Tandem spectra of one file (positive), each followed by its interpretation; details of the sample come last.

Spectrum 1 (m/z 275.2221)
small peaks: 109.1013 [C8H13+]; 225.1482
mid-size peaks: 81.0700 [C6H9+]; 85.1015 [C6H13+]; 95.0857 [C7H11+]; 147.1171 [C11H15+]; 165.1284; 175.1119; 193.1223
big peaks: 169.1590 [C11H21O+]
Best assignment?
Tentative composition C15H31O4+. RT 544 s.

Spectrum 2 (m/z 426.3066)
small peaks: 83.0858 [C6H11+]
mid-size peaks: 97.1013 [C7H13+]; 133.0860 [C6H13O3+]; 155.0705 [C8H11O3+]; 175.0967 [C8H15O4+]; 239.1492 [C10H23O6+]; 391.3059; 409.1503
big peaks: 87.0442 [C4H7O2+]; 89.0599 [C4H9O2+]
Best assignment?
Likely formula C20H40O8 ([M+NH4]+, ion C20H44NO8+). RT 547 s.

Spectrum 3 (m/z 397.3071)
small peaks: 88.0475; 116.1070 [C6H14NO+]; 131.0704 [C6H11O3+]; 225.1599 [C12H21N2O2+]
mid-size peaks: 81.0701 [C6H9+]; 87.0442 [C4H7O2+]; 98.0965 [C6H12N+]; 198.1490 [C11H20NO2+]
big peaks: 226.1440 [C12H20NO3+]; 243.1706 [C12H23N2O3+]
What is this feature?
Likely formula C22H40N2O4 ([M+H]+, ion C22H41N2O4+). RT 556 s.

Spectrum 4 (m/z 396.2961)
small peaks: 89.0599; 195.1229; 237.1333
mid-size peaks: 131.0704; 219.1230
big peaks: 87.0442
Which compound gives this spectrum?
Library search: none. Tentative formulas, best first: C19H42NO7+ (81% of fragment height). Top candidate: [M+NH4]+ of C19H38O7. Under C19H42NO7+: peaks explained: 237.1333 C10H21O6+, 195.1229 C8H19O5+, 131.0704 C6H11O3+, 87.0442 C4H7O2+. RT 557 s.

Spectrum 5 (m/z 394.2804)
big peaks: 85.0650 [C5H9O+]; 87.0443 [C4H7O2+]; 89.0598 [C4H9O2+]; 99.0805 [C6H11O+]; 125.0963 [C8H13O+]; 157.1226 [C9H17O2+]; 173.0812 [C8H13O4+]; 173.1173 [C9H17O3+]; 187.1331 [C10H19O3+]; 241.1800
Which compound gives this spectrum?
Tentative composition C19H40NO7+. RT 559 s.

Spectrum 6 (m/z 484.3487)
small peaks: 113.0598 [C6H9O2+]; 117.0910 [C6H13O2+]; 175.0966 [C8H15O4+]; 283.1757 [C12H27O7+]
mid-size peaks: 89.0599 [C4H9O2+]; 133.0860 [C6H13O3+]; 219.1228 [C10H19O5+]; 307.1753
big peaks: 87.0442 [C4H7O2+]; 131.0704 [C6H11O3+]
What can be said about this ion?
Tentative composition C23H50NO9+. Class: Carboxylic acids and derivatives. RT 560 s.

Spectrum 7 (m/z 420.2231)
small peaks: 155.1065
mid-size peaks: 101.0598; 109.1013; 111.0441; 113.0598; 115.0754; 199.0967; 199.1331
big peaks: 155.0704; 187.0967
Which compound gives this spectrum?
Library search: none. Tentative formulas, best first: C19H34NO9+ (92% of fragment height). Top candidate: [M+NH4]+ of C19H30O9. Under C19H34NO9+: assigned ions: 199.1331 C11H19O3+, 199.0967 C10H15O4+, 187.0967 C9H15O4+, 155.1065 C9H15O2+, 155.0704 C8H11O3+, 115.0754 C6H11O2+, 113.0598 C6H9O2+, 111.0441 C6H7O2+, 109.1013 C8H13+, 101.0598 C5H9O2+. RT 567 s.

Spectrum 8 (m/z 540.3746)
mid-size peaks: 81.0702 [C6H9+]; 87.0443 [C4H7O2+]; 99.0443 [C5H7O2+]; 99.0806 [C6H11O+]; 239.1490 [C10H23O6+]
big peaks: 89.0599 [C4H9O2+]; 133.0861 [C6H13O3+]; 139.1119 [C9H15O+]; 171.1379 [C10H19O2+]; 255.1955 [C15H27O3+]
What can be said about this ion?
Tentative composition C26H54NO10+. RT 589 s.

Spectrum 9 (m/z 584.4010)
mid-size peaks: 99.0444 [C5H7O2+]; 141.0910 [C8H13O2+]; 171.1385 [C10H19O2+]; 177.1120 [C8H17O4+]; 281.1029 [C14H17O6+]
big peaks: 87.0443 [C4H7O2+]; 89.0599 [C4H9O2+]; 133.0861 [C6H13O3+]; 201.1120 [C10H17O4+]; 543.1465
Which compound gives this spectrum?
Tentative composition C28H58NO11+. RT 589 s.

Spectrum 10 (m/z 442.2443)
mid-size peaks: 153.0913 [C9H13O2+]; 158.1179 [C8H16NO2+]; 239.0921 [C12H15O5+]; 310.2017 [C17H28NO4+]; 325.1285 [C16H21O7+]
big peaks: 85.0650 [C5H9O+]; 87.0443 [C4H7O2+]; 105.0338 [C7H5O+]; 149.0600 [C9H9O2+]; 177.0549 [C10H9O3+]
Which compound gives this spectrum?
Tentative composition C22H36NO8+. RT 589 s.

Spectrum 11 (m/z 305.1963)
small peaks: 97.0649; 157.0863 [C8H13O3+]
mid-size peaks: 85.0650 [C5H9O+]; 175.0966 [C8H15O4+]; 205.1072 [C9H17O5+]; 212.2374
big peaks: 91.0391 [C3H7O3+]; 91.0543 [C7H7+]; 92.0576; 213.2408
Annotation?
Tentative composition C15H29O6+. Another ion of the same compound would help confirm this. RT 590 s.

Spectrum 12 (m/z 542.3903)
mid-size peaks: 85.0650 [C5H9O+]; 99.0806 [C6H11O+]; 131.0705 [C6H11O3+]; 175.0968 [C8H15O4+]; 177.1123 [C8H17O4+]; 251.1490 [C11H23O6+]; 283.1751 [C12H27O7+]
big peaks: 87.0442 [C4H7O2+]; 89.0599 [C4H9O2+]; 133.0861 [C6H13O3+]
What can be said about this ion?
Tentative composition C26H56NO10+. RT 590 s.

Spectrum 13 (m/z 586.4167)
mid-size peaks: 85.0650 [C5H9O+]; 99.0806 [C6H11O+]; 117.0548 [C5H9O3+]; 131.0703 [C6H11O3+]; 143.1066 [C8H15O2+]; 177.1126 [C8H17O4+]; 327.2018 [C14H31O8+]
big peaks: 87.0442 [C4H7O2+]; 89.0599 [C4H9O2+]; 133.0861 [C6H13O3+]
Best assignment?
Tentative composition C28H60NO11+. RT 591 s.

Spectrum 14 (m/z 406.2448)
mid-size peaks: 85.0650 [C5H9O+]; 111.0441 [C6H7O2+]; 113.0594 [C6H9O2+]; 129.0547 [C6H9O3+]; 153.0911 [C9H13O2+]; 161.0814 [C7H13O4+]; 199.1329 [C11H19O3+]; 203.0915 [C9H15O5+]; 271.1542 [C14H23O5+]
big peaks: 229.1439 [C12H21O4+]
What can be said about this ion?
Likely formula C19H32O8 ([M+NH4]+, ion C19H36NO8+). This scan alone may not settle the call. RT 596 s.

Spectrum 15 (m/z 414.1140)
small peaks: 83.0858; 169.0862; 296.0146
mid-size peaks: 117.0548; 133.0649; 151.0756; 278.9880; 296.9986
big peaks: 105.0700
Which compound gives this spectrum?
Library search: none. Tentative formulas, best first: C16H20N3O10+ (92% of fragment height). Small ions: 117.0548 C5H9O3+, 105.0700 C8H9+, 83.0858 C6H11+. RT 599 s.

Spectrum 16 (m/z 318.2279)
mid-size peaks: 83.0858 [C6H11+]; 85.0650 [C5H9O+]; 87.0442 [C4H7O2+]; 95.0858 [C7H11+]; 113.0598 [C6H9O2+]; 142.0946; 209.1538 [C13H21O2+]; 301.2011 [C16H29O5+ (NH3 lost)]
big peaks: 141.0911 [C8H13O2+]; 141.1275 [C9H17O+]
Annotation?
Tentative composition C16H32NO5+. RT 604 s.

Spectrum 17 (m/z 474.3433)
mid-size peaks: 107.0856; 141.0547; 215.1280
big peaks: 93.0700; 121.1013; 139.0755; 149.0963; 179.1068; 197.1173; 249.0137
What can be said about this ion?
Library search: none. Formula: undetermined. Small ions: 149.0963 C10H13O+, 141.0547 C7H9O3+, 121.1013 C9H13+, 107.0856 C8H11+, 93.0700 C7H9+. RT 609 s.

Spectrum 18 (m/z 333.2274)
big peaks: 83.0857 [C6H11+]; 85.0651 [C5H9O+]; 91.0543 [C7H7+]; 95.0856 [C7H11+]; 111.0442 [C6H7O2+]; 117.0548 [C5H9O3+]; 147.0807 [C10H11O+]; 201.1121 [C10H17O4+]; 233.1176; 241.2725
Best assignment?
Tentative composition C17H33O6+. RT 618 s.

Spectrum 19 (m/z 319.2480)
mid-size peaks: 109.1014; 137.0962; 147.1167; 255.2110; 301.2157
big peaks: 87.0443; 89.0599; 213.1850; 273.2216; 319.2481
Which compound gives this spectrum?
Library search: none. Tentative formulas, best first: C17H35O5+ (79% of fragment height). Top candidate: [M+H]+ of C17H34O5. Under C17H35O5+: fragments: 213.1850 C13H25O2+, 147.1167 C11H15+, 137.0962 C9H13O+, 109.1014 C8H13+, 87.0443 C4H7O2+. RT 620 s.

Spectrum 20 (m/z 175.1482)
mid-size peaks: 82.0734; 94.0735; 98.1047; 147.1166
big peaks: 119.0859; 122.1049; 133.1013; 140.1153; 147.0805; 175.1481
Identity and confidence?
Ion formula C13H19+; adduct and structure open. May be an in-source fragment. RT 620 s.

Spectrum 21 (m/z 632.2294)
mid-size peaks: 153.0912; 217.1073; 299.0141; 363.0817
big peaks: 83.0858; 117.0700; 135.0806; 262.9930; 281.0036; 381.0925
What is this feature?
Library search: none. Tentative formulas, best first: C22H44NNaO16P+ (100% of fragment height); C26H38N3O15+ (97% of fragment height). Small ions: 135.0806 C9H11O+, 117.0700 C9H9+, 83.0858 C6H11+. RT 623 s.

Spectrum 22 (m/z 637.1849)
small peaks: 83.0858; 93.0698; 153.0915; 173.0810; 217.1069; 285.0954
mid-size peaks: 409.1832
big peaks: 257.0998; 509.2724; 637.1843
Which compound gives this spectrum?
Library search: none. Formula: undetermined. Small ions: 173.0810 C8H13O4+, 153.0915 C9H13O2+. RT 623 s.

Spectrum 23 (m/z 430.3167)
big peaks: 83.0858 [C6H11+]; 89.0599; 107.0856 [C8H11+]; 137.0598 [C8H9O2+]; 153.0909 [C9H13O2+]; 171.1019 [C9H15O3+]; 209.1538 [C13H21O2+]; 213.1123 [C11H17O4+]; 287.1489 [C14H23O6+]; 311.2940 [C20H39O2+]
What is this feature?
Tentative composition C23H44NO6+. RT 630 s.

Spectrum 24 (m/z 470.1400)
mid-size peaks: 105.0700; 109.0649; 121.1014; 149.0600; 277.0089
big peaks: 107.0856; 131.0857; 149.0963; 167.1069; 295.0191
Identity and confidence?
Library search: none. Tentative formulas, best first: C28H21FNO5+ (95% of fragment height). Small ions: 149.0963 C10H13O+, 131.0857 C10H11+, 121.1014 C9H13+, 109.0649 C7H9O+, 107.0856 C8H11+, 105.0700 C8H9+. RT 640 s.

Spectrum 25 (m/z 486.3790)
mid-size peaks: 89.0599; 105.0700 [C8H9+]; 121.0648 [C8H9O+]; 133.0860; 441.3218 [C25H45O6+ (C2H7N lost)]
big peaks: 151.0755 [C9H11O2+]; 165.0911 [C10H13O2+]; 183.1017 [C10H15O3+]; 315.1806 [C16H27O6+]; 486.3792 [C27H52NO6+ precursor]
Best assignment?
Likely formula C27H48O6 ([M+NH4]+, ion C27H52NO6+). RT 648 s.

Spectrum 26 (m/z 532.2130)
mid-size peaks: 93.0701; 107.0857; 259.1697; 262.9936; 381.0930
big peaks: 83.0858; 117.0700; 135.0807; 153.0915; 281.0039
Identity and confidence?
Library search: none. Tentative formulas, best first: C22H34N3O12+ (92% of fragment height). Small ions: 153.0915 C9H13O2+, 135.0807 C9H11O+, 117.0700 C9H9+, 107.0857 C8H11+, 93.0701 C7H9+, 83.0858 C6H11+. RT 655 s.

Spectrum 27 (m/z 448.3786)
mid-size peaks: 93.0699 [C7H9+]; 95.0854 [C7H11+]; 109.1015 [C8H13+]; 121.1009 [C9H13+]; 133.1007 [C10H13+]; 149.0962 [C10H13O+]; 166.1225 [C10H16NO+]; 213.1490 [C12H21O3+]
big peaks: 85.0650 [C5H9O+]; 199.1330 [C11H19O3+]
What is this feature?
Tentative composition C28H50NO3+. RT 678 s.

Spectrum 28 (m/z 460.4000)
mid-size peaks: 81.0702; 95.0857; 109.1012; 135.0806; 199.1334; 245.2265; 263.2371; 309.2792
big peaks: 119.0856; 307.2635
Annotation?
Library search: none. Tentative formulas, best first: C26H54NO5+ (70% of fragment height). Small ions: 135.0806 C9H11O+, 119.0856 C9H11+, 109.1012 C8H13+, 95.0857 C7H11+, 81.0702 C6H9+. RT 685 s.

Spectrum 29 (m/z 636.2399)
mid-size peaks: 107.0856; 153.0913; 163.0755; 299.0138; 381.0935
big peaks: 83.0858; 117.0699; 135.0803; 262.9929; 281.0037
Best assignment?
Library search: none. Tentative formulas, best first: C29H38N3O13+ (95% of fragment height). Small ions: 153.0913 C9H13O2+, 135.0803 C9H11O+, 117.0699 C9H9+, 107.0856 C8H11+, 83.0858 C6H11+. RT 689 s.

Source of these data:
Source given for the study: environmental samples
Instrument: Q Exactive
This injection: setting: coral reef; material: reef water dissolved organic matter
Dataset: Moorea2021 Diel PearlJam Recharge
